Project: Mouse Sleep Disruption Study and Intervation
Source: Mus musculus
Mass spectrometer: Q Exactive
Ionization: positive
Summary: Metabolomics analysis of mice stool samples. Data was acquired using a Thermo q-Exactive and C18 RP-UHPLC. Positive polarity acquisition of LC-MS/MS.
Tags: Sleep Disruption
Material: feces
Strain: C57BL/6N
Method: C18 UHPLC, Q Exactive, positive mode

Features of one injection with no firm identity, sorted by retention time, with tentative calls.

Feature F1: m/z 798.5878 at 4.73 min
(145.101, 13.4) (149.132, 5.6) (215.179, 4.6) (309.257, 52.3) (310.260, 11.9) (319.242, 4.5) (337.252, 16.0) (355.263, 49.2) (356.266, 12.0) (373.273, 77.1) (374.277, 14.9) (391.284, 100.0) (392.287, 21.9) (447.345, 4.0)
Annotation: [2M+NH4]+ of C24H38O4; probably 12-Ketolithocholic acid, CC(CCC(=O)O)C1CCC2C3CCC4CC(O)CCC4(C)C3CC(=O)C12C or a near isomer. Class: Steroids and steroid derivatives. This ion alone may not settle the call. Confidence 0.77.
Peaks: 145.101 C11H13+ | 149.132 C11H17+ | 215.179 C16H23+ | 309.257 C23H33+ | 319.242 C24H31+ | 337.252 C24H33O+ | 355.263 C24H35O2+ | 373.273 C24H37O3+ | 391.284 C24H39O4+ | 447.345 C28H47O4+

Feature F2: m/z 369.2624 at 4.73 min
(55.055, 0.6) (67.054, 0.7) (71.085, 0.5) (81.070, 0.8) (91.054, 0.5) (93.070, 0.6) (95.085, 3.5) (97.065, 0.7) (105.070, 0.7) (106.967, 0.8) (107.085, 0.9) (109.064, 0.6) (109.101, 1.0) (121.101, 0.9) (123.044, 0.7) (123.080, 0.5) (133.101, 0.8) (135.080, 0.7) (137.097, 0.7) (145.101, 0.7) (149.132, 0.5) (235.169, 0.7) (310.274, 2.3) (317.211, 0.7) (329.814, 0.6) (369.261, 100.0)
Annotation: Likely formula C19H38O5 ([M+Na]+, ion C19H38NaO5+). This ion alone may not settle the call. Confidence 0.79.
Peaks: 55.055 C4H7+ | 67.054 C5H7+ | 71.085 C5H11+ | 81.070 C6H9+ | 91.054 C7H7+ | 93.070 C7H9+ | 95.085 C7H11+ | 97.065 C6H9O+ | 105.070 C8H9+ | 107.085 C8H11+ | 109.064 C7H9O+ | 109.101 C8H13+ | 123.044 C7H7O2+ | 123.080 C8H11O+ | 135.080 C9H11O+ | 137.097 C9H13O+ | 145.101 C11H13+ | 149.132 C11H17+ | 369.261 C19H38NaO5+ precursor

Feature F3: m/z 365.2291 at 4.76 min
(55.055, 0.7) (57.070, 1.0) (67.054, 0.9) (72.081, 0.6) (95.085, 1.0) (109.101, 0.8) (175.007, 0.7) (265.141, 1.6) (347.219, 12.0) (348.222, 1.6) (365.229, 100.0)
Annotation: Ion formula probably C19H34NaO5+. Confidence 0.60.
Peaks: 55.055 C4H7+ | 57.070 C4H9+ | 67.054 C5H7+ | 95.085 C7H11+ | 109.101 C8H13+ | 265.141 C13H22NaO4+ | 347.219 C19H32NaO4+ (H2O lost) | 365.229 C19H34NaO5+ precursor

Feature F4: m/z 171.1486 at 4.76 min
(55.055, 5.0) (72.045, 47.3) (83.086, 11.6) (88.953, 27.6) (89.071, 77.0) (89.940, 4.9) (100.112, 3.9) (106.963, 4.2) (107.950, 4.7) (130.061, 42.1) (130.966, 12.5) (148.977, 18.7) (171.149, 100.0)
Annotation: Likely 3-Cyclohexyl-1,1-dimethylurea, CN(C)C(=O)NC1CCCCC1 (C9H18N2O, [M+H]+). Confidence 0.74.
Candidates for C9H18N2O [M+H]+, with the chance of each: 0.74 3-Cyclohexyl-1,1-dimethylurea, CN(C)C(=O)NC1CCCCC1 | 0.26 none of these
Peaks: 55.055 C4H7+ | 72.045 C3H6NO+ (C6H13N lost) | 83.086 C6H11+ (*C1CCCCC1) | 89.071 C3H9N2O+ (C6H10 lost) | 100.112 C6H14N+ (*NC1CCCCC1) | 171.149 C9H19N2O+ precursor

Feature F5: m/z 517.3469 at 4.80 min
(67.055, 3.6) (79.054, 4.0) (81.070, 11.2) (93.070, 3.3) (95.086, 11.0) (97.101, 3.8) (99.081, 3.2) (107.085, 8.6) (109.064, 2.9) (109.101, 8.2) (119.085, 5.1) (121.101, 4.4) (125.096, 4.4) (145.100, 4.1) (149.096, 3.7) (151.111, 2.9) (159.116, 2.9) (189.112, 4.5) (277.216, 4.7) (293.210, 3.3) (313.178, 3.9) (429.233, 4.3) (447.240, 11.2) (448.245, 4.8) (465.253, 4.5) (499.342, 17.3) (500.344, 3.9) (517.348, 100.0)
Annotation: Ion formula probably C29H50NaO6+. A better scan would help confirm this. Confidence 0.68.
Peaks: 67.055 C5H7+ | 79.054 C6H7+ | 81.070 C6H9+ | 93.070 C7H9+ | 95.086 C7H11+ | 97.101 C7H13+ | 99.081 C6H11O+ | 107.085 C8H11+ | 109.064 C7H9O+ | 109.101 C8H13+ | 119.085 C9H11+ | 125.096 C8H13O+ | 145.100 C11H13+ | 149.096 C10H13O+ | 151.111 C10H15O+ | 159.116 C12H15+ | 189.112 C9H17O4+ | 277.216 C18H29O2+ | 313.178 C18H26NaO3+ | 499.342 C29H48NaO5+ (H2O lost) | 517.348 C29H50NaO6+ precursor

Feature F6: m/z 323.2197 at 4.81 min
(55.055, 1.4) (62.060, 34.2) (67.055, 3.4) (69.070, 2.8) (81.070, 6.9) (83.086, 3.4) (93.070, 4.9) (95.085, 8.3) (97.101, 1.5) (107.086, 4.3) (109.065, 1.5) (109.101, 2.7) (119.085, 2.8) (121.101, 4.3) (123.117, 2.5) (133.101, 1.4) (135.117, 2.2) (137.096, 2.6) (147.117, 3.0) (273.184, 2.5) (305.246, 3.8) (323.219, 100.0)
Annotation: Ion formula probably C19H31O4+. A better scan would help confirm this.

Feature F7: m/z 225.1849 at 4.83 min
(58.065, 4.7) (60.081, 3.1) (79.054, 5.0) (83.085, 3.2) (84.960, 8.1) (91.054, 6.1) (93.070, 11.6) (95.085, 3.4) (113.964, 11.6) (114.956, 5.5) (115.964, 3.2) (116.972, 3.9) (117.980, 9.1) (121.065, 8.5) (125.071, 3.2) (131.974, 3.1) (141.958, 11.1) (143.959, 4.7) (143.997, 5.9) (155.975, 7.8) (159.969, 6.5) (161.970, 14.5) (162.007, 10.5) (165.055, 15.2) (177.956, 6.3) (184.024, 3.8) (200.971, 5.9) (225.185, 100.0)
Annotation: Likely formula C14H24O2 ([M+H]+, ion C14H25O2+).

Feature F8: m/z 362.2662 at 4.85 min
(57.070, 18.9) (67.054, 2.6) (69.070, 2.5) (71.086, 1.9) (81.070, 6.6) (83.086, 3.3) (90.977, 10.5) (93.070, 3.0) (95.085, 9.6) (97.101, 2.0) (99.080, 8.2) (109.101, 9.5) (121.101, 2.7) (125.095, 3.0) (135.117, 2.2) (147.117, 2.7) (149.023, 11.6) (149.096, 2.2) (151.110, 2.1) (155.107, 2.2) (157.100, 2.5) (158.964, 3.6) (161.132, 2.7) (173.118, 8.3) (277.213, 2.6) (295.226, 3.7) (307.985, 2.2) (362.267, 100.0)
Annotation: Likely formula C20H37NO3 ([M+Na]+, ion C20H37NNaO3+). Confidence 0.72.
Peaks: 57.070 C4H9+ | 67.054 C5H7+ | 69.070 C5H9+ | 71.086 C5H11+ | 81.070 C6H9+ | 83.086 C6H11+ | 93.070 C7H9+ | 95.085 C7H11+ | 97.101 C7H13+ | 99.080 C6H11O+ | 109.101 C8H13+ | 125.095 C8H13O+ | 135.117 C10H15+ | 147.117 C11H15+ | 149.096 C10H13O+ | 151.110 C8H16NaO+ | 155.107 C9H15O2+ | 157.100 C12H13+ | 161.132 C12H17+ | 173.118 C9H17O3+ | 277.213 C16H30NaO2+ (C4H7NO lost) | 362.267 C20H37NNaO3+ precursor

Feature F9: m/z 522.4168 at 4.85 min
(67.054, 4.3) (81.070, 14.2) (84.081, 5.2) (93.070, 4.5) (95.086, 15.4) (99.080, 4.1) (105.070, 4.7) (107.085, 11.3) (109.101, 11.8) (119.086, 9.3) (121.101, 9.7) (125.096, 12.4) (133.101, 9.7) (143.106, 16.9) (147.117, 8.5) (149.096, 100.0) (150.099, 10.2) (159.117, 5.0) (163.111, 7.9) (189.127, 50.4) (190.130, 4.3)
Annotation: By mass alone: 147.117 C11H15+, 119.086 C9H11+, 109.101 C8H13+, 107.085 C8H11+, 95.086 C7H11+, 84.081 C5H10N+, 81.070 C6H9+. Tentative formulas, best first: C31H56NO5+ 0.42. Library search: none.

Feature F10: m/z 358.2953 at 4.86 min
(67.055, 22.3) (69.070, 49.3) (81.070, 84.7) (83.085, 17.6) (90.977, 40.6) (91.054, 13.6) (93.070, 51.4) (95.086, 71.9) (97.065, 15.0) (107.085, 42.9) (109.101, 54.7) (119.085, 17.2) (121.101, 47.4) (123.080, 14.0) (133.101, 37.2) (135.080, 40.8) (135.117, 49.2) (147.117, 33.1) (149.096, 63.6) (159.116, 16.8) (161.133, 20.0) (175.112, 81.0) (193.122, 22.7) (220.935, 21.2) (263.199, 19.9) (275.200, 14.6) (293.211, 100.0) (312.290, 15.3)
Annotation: Ion formula probably C20H40NO4+. Confidence 0.50.
Peaks: 67.055 C5H7+ | 69.070 C5H9+ | 81.070 C6H9+ | 83.085 C6H11+ | 91.054 C7H7+ | 93.070 C7H9+ | 95.086 C7H11+ | 97.065 C6H9O+ | 107.085 C8H11+ | 109.101 C8H13+ | 119.085 C9H11+ | 123.080 C8H11O+ | 135.080 C9H11O+ | 135.117 C10H15+ | 147.117 C11H15+ | 149.096 C10H13O+ | 159.116 C12H15+ | 161.133 C12H17+ | 175.112 C12H15O+ | 193.122 C12H17O2+ | 263.199 C17H27O2+ (C3H13NO2 lost) | 312.290 C19H38NO2+ (CH2O2 lost)

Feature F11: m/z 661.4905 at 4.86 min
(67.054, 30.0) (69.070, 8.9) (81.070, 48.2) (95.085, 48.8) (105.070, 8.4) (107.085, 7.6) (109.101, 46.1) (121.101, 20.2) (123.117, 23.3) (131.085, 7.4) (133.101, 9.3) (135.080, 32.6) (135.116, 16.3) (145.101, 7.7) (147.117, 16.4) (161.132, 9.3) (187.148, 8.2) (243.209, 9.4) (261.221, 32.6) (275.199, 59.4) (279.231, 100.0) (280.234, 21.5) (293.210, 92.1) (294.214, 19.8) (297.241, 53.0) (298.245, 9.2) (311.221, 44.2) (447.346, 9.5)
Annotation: By mass alone: 161.132 C12H17+, 147.117 C11H15+, 145.101 C11H13+, 135.116 C10H15+, 131.085 C10H11+, 123.117 C9H15+, 109.101 C8H13+, 107.085 C8H11+, 105.070 C8H9+, 95.085 C7H11+, 81.070 C6H9+, 69.070 C5H9+, 67.054 C5H7+. No confident formula. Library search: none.

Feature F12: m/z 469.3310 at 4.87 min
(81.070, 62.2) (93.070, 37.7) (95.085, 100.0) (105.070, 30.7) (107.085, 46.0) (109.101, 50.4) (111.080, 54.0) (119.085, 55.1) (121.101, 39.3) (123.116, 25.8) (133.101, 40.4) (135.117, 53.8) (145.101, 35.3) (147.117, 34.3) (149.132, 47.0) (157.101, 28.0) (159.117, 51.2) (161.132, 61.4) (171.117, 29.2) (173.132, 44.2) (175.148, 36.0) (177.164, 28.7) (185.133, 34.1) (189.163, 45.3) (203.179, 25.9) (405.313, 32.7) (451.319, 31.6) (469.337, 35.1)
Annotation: Composition C30H45O4+; not identified further. A better scan would help confirm this. Confidence 0.98.
Peaks: 81.070 C6H9+ | 93.070 C7H9+ | 95.085 C7H11+ | 105.070 C8H9+ | 107.085 C8H11+ | 109.101 C8H13+ | 111.080 C7H11O+ | 119.085 C9H11+ | 123.116 C9H15+ | 135.117 C10H15+ | 145.101 C11H13+ | 147.117 C11H15+ | 149.132 C11H17+ | 157.101 C12H13+ | 159.117 C12H15+ | 161.132 C12H17+ | 171.117 C13H15+ | 173.132 C13H17+ | 175.148 C13H19+ | 177.164 C13H21+ | 185.133 C14H17+ | 189.163 C14H21+ | 203.179 C15H23+ | 405.313 C29H41O+ (CH2O2 + H2O lost) | 451.319 C30H43O3+ (H2O lost)

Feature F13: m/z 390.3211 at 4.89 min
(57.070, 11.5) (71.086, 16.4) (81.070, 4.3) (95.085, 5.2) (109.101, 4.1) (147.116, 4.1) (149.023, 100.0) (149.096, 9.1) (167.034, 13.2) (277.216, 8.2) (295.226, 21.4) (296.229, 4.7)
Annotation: Composition C21H44NO5+; not identified further. A better scan would help confirm this.

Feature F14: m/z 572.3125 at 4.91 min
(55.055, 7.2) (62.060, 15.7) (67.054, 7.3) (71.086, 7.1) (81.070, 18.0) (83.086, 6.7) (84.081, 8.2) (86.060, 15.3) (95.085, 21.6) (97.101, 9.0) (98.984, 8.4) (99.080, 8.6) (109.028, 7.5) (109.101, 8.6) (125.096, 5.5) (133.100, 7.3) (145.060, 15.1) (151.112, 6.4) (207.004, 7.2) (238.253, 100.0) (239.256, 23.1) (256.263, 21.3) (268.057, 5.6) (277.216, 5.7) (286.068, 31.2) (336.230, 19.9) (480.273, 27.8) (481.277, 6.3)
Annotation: By mass alone: 109.101 C8H13+, 97.101 C7H13+, 95.085 C7H11+, 86.060 C4H8NO+, 84.081 C5H10N+, 83.086 C6H11+, 81.070 C6H9+, 71.086 C5H11+, 67.054 C5H7+, 62.060 C2H8NO+, 55.055 C4H7+. No confident formula. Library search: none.

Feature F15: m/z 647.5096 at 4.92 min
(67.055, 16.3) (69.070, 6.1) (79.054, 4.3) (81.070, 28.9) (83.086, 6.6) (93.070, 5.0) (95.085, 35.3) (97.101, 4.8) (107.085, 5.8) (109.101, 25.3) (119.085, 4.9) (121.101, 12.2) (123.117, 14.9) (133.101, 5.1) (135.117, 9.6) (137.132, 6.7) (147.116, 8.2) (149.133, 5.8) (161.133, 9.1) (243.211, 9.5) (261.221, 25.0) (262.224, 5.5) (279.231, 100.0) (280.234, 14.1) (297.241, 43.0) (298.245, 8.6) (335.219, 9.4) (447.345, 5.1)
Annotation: Ion formula probably C36H71O9+. This ion alone may not settle the call. Confidence 0.77.
Peaks: 67.055 C5H7+ | 69.070 C5H9+ | 79.054 C6H7+ | 81.070 C6H9+ | 83.086 C6H11+ | 93.070 C7H9+ | 95.085 C7H11+ | 97.101 C7H13+ | 107.085 C8H11+ | 109.101 C8H13+ | 119.085 C9H11+ | 123.117 C9H15+ | 135.117 C10H15+ | 137.132 C10H17+ | 147.116 C11H15+ | 149.133 C11H17+ | 161.133 C12H17+ | 243.211 C18H27+ | 261.221 C18H29O+ | 279.231 C18H31O2+ | 297.241 C18H33O3+

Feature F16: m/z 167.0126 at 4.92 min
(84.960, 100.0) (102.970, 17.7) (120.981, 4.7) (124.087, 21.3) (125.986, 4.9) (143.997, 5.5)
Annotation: Probably not a sample metabolite as such: calcium adduct ion, CaC5H7N2O2+. Confidence 0.89.

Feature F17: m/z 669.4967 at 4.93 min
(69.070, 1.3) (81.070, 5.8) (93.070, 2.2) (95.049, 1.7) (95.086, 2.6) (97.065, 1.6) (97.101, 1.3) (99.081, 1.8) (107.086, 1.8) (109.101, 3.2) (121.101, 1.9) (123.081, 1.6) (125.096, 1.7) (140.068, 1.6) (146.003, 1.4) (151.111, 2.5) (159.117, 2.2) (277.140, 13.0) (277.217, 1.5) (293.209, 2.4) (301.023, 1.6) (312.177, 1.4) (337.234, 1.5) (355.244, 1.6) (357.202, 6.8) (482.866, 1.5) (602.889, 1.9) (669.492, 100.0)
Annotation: By mass alone: 159.117 C12H15+, 109.101 C8H13+, 107.086 C8H11+, 97.101 C7H13+, 95.086 C7H11+, 93.070 C7H9+, 81.070 C6H9+, 69.070 C5H9+. No confident formula. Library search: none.

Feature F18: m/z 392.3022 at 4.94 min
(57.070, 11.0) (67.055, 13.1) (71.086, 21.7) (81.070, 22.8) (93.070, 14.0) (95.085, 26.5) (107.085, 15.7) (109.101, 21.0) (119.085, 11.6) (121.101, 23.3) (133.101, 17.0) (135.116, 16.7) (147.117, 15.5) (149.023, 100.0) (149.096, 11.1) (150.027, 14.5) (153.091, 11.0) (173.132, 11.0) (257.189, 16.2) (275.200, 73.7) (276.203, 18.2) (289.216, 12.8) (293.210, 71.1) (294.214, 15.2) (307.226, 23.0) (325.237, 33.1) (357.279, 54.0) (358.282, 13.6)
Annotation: Likely formula C20H38O6 ([M+NH4]+, ion C20H42NO6+). Confidence 0.74.
Candidates for C20H38O6 [M+NH4]+, with the chance of each: 0.10 COC(CCCCCCCC(=O)O)C(CCCCCCCC(=O)O)OC (in silico) | 0.03 Dimethyl (+/-)-phloionate, COC(=O)CCCCCCCC(O)C(O)CCCCCCCC(=O)OC | 0.87 none of these
Peaks: 57.070 C4H9+ | 67.055 C5H7+ | 71.086 C5H11+ | 81.070 C6H9+ | 93.070 C7H9+ | 95.085 C7H11+ | 107.085 C8H11+ | 109.101 C8H13+ | 119.085 C9H11+ | 135.116 C10H15+ | 147.117 C11H15+ | 149.096 C10H13O+ | 153.091 C9H13O2+ | 173.132 C13H17+ | 275.200 C18H27O2+ | 289.216 C19H29O2+ | 293.210 C18H29O3+ (C2H13NO3 lost) | 307.226 C19H31O3+ (CH11NO3 lost) | 325.237 C19H33O4+ (CH9NO2 lost)

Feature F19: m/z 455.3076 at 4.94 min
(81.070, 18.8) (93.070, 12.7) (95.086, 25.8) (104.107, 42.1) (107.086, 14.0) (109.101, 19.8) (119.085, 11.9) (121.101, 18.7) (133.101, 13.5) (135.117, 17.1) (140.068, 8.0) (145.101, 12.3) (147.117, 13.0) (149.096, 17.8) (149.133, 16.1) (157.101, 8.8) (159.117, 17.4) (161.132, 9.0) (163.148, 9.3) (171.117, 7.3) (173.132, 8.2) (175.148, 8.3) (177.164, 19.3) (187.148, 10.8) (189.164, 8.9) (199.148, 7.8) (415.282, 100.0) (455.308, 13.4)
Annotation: By mass alone: 173.132 C13H17+, 171.117 C13H15+, 163.148 C12H19+, 161.132 C12H17+, 159.117 C12H15+, 157.101 C12H13+, 149.133 C11H17+, 147.117 C11H15+, 145.101 C11H13+, 135.117 C10H15+, 119.085 C9H11+, 109.101 C8H13+, 107.086 C8H11+, 104.107 C5H14NO+, 95.086 C7H11+, 93.070 C7H9+, 81.070 C6H9+. Often a marker: 104.107 (choline); isomers are possible. No confident formula. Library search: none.
